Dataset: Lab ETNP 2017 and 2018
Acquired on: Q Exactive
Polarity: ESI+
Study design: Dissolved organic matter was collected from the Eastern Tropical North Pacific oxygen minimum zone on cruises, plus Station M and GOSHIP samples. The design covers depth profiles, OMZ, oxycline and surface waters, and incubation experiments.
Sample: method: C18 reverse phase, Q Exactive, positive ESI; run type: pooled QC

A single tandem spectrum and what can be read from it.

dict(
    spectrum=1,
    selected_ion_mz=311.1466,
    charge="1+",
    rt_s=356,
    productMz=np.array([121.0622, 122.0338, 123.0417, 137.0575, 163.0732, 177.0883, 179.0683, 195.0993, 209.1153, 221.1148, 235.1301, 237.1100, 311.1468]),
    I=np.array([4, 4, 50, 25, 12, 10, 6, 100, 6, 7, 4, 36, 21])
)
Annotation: C14H24NaO6+; most likely C14H24O6 as [M+Na]+. No structure assigned. Confidence 0.86.
Assigned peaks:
m/z 123.0417 C5H8NaO2+
m/z 137.0575 C6H10NaO2+
m/z 163.0732 C8H12NaO2+
m/z 177.0883 C9H14NaO2+
m/z 179.0683 C8H12NaO3+
m/z 195.0993 C9H16NaO3+
m/z 209.1153 C10H18NaO3+
m/z 221.1148 C11H18NaO3+ loss of C3H6O3
m/z 237.1100 C11H18NaO4+ loss of C3H6O2
m/z 311.1468 C14H24NaO6+ (precursor)
